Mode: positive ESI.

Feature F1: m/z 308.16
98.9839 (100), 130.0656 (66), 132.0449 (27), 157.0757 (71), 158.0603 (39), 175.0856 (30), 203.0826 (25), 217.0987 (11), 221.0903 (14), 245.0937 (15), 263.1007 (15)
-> By mass alone: 157.0757 C10H9N2+, 130.0656 C9H8N+. No confident formula. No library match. Retention time: 438 s.

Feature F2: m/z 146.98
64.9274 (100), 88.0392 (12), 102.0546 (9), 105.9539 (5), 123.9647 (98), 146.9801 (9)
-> Reads as inorganic or metal-containing ion. A better scan would help confirm this. Estimated probability 0.69. Retention time: 438 s.

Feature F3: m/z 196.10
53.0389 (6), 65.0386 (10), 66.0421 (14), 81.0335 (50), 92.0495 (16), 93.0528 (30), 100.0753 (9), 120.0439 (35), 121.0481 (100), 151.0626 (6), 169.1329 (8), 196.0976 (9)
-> No confident formula. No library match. Retention time: 440 s.

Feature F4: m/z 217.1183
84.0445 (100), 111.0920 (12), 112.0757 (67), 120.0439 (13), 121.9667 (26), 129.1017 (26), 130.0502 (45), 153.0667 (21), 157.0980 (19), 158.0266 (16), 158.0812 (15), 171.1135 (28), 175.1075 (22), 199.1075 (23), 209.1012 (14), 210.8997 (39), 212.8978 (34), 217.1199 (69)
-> By mass alone: 158.0812 C7H12NO3+, 130.0502 C5H8NO3+, 112.0757 C6H10NO+, 111.0920 C6H11N2+, 84.0445 C4H6NO+. No confident formula. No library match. Retention time: 441 s.

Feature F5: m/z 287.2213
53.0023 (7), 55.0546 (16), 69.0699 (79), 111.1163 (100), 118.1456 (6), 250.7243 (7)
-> By mass alone: 111.1163 C8H15+, 69.0699 C5H9+, 55.0546 C4H7+. No confident formula. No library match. Retention time: 442 s.

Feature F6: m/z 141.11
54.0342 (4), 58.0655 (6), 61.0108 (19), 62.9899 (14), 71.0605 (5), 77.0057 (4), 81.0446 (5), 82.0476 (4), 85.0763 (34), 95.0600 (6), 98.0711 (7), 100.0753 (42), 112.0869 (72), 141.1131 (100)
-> By mass alone: 58.0655 C3H8N+. No confident formula. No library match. Retention time: 442 s.

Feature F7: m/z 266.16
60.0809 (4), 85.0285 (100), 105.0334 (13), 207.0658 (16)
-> No confident formula. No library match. Retention time: 442 s.

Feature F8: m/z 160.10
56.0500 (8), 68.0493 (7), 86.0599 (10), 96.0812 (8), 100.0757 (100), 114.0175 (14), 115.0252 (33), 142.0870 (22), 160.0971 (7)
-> No confident formula. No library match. Retention time: 443 s.

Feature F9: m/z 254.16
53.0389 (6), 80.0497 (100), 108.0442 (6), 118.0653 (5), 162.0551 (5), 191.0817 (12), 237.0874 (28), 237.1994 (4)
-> By mass alone: 53.0389 C4H5+. No confident formula. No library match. Retention time: 443 s.

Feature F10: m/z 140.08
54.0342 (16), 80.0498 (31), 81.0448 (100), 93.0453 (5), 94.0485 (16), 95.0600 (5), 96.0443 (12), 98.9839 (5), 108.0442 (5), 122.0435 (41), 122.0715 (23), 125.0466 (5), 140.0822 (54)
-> By mass alone: 108.0442 C6H6NO+, 96.0443 C5H6NO+, 81.0448 C4H5N2+. No confident formula. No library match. Retention time: 443 s.

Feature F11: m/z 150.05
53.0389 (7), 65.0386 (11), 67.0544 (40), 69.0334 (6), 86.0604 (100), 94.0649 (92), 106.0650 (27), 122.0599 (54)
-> No confident formula. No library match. Retention time: 444 s.

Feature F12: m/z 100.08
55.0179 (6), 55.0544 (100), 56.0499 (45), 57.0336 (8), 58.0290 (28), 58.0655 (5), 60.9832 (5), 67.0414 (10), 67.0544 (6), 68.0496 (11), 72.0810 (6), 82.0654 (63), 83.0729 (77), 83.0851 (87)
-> No confident formula. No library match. Retention time: 445 s.

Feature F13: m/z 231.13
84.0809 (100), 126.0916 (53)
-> No confident formula. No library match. Retention time: 445 s.

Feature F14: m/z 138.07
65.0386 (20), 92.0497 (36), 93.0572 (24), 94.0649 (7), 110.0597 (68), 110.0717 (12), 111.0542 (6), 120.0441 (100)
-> No confident formula. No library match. Retention time: 445 s.

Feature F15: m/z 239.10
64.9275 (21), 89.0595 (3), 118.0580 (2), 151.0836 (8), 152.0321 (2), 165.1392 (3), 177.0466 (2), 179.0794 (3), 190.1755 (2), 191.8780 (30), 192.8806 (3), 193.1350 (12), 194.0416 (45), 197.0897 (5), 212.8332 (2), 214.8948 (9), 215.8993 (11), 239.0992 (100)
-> By mass alone: 89.0595 C4H9O2+. No confident formula. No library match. Retention time: 446 s.

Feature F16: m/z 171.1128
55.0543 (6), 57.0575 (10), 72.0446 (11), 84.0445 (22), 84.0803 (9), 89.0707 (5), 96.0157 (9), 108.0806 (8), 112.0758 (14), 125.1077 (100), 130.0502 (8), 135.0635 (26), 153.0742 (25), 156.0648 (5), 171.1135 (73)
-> By mass alone: 125.1077 C7H13N2+, 112.0758 C6H10NO+, 108.0806 C7H10N+, 84.0803 C5H10N+, 84.0445 C4H6NO+, 72.0446 C3H6NO+, 55.0543 C4H7+. No confident formula. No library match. Retention time: 447 s.

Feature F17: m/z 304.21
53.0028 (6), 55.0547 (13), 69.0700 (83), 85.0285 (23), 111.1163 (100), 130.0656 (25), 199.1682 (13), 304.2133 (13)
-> By mass alone: 130.0656 C9H8N+, 111.1163 C8H15+, 85.0285 C4H5O2+, 69.0700 C5H9+, 55.0547 C4H7+. No confident formula. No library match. Retention time: 447 s.

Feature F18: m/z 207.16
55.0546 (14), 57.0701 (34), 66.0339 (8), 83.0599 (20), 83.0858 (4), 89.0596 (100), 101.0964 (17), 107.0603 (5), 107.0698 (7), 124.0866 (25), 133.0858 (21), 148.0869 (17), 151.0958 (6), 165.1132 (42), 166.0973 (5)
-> By mass alone: 148.0869 C8H10N3+, 133.0858 C6H13O3+, 124.0866 C6H10N3+, 107.0698 C4H11O3+, 107.0603 C6H7N2+, 101.0964 C6H13O+, 89.0596 C4H9O2+, 83.0599 C4H7N2+, 66.0339 C4H4N+, 57.0701 C4H9+. No confident formula. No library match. Retention time: 448 s.

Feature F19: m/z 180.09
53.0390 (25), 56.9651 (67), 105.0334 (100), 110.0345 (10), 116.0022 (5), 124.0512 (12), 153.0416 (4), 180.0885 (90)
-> No confident formula. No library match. Retention time: 448 s.

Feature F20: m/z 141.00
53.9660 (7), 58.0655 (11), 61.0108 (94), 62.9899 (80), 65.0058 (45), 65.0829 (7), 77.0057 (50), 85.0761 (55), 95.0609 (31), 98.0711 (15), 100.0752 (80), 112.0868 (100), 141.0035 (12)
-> No confident formula. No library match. Retention time: 449 s.

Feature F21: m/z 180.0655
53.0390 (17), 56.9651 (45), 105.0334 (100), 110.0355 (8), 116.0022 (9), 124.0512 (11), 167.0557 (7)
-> By mass alone: 53.0390 C4H5+. No confident formula. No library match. Retention time: 449 s.

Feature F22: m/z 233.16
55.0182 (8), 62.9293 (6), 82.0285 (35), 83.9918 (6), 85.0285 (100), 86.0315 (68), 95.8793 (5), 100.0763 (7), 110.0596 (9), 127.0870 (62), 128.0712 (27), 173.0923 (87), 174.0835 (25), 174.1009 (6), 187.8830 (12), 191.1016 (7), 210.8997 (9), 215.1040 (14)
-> By mass alone: 173.0923 C7H13N2O3+, 128.0712 C6H10NO2+, 127.0870 C6H11N2O+, 100.0763 C5H10NO+. No confident formula. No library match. Retention time: 450 s.

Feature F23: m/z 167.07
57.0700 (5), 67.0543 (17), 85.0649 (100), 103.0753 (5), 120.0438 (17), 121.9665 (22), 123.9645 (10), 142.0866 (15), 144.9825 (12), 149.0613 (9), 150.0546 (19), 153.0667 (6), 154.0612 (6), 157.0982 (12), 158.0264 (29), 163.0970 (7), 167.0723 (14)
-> By mass alone: 154.0612 C6H8N3O2+, 103.0753 C5H11O2+, 85.0649 C5H9O+, 67.0543 C5H7+. No confident formula. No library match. Retention time: 451 s.

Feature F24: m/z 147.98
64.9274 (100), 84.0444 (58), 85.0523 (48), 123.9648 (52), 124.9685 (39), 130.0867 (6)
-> Reads as inorganic or metal-containing ion. A better scan would help confirm this. Estimated probability 0.78. Retention time: 453 s.

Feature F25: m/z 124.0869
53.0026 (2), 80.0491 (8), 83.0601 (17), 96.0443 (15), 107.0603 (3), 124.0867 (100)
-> By mass alone: 107.0603 C6H7N2+, 83.0601 C4H7N2+, 80.0491 C5H6N+. No confident formula. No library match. Retention time: 453 s.

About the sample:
Organism: Homo sapiens
Instrument: Q Exactive
This injection: clinical group: resistant hypertension patients; method: pHILIC, Q Exactive, positive mode MS/MS; material: urine; extract: chloroform/methanol/water (1:3:1); smoking: NonSmoker
Study: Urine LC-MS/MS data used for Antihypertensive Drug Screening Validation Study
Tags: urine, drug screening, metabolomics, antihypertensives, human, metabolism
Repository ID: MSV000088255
